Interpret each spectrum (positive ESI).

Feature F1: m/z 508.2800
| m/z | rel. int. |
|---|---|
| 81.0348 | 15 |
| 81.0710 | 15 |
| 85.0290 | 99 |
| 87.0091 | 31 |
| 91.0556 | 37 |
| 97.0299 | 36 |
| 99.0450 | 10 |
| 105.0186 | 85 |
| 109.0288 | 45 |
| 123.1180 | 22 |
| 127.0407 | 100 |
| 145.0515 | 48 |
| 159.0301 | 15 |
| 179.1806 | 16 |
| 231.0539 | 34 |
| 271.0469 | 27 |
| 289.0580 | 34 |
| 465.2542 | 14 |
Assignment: Small ions: 109.0288 C6H5O2+, 105.0186 C3H5O4+, 99.0450 C5H7O2+, 85.0290 C4H5O2+. No formula scored well. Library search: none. RT 3.8 min.

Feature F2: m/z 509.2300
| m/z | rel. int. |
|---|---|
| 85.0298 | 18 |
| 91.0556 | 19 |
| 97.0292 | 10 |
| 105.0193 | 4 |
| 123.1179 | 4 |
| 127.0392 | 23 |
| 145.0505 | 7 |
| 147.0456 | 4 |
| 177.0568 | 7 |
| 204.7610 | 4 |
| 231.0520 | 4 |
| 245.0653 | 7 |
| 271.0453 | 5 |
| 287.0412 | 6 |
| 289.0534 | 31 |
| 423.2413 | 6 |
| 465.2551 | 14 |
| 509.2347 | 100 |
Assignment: Small ions: 127.0392 C6H7O3+, 123.1179 C9H15+, 97.0292 C5H5O2+. No formula scored well. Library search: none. RT 3.8 min.

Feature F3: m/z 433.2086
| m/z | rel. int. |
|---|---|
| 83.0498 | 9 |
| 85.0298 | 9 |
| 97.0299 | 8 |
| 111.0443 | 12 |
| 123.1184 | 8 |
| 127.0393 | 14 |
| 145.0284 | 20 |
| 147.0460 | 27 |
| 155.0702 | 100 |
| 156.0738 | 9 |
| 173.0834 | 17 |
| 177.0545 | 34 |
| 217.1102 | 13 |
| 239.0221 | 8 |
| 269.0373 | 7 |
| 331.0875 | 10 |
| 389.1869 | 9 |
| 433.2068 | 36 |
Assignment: C20H33O10+; most likely C20H32O10 as [M+H]+. No structure assigned. A better scan would help confirm this. RT 3.8 min.
Annotated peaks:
- 83.0498 = C5H7O+
- 111.0443 = C6H7O2+
- 127.0393 = C6H7O3+
- 145.0284 = C9H5O2+
- 155.0702 = C8H11O3+
- 177.0545 = C10H9O3+
- 433.2068 = precursor
Ranked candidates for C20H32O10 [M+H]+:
- 1,4,7,14,17,20-hexaoxacyclohexacosane-8,13,21,26-tetrone, O=C1CCCCC(=O)OCCOCCOC(=O)CCCCC(=O)OCCOCCO1 (0.40)
- not listed (0.60)

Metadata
Sample origin: Zea mays
Instrument: Q-Exactive
Sample: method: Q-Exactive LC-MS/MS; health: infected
Dataset: 3D-Maize I
MassIVE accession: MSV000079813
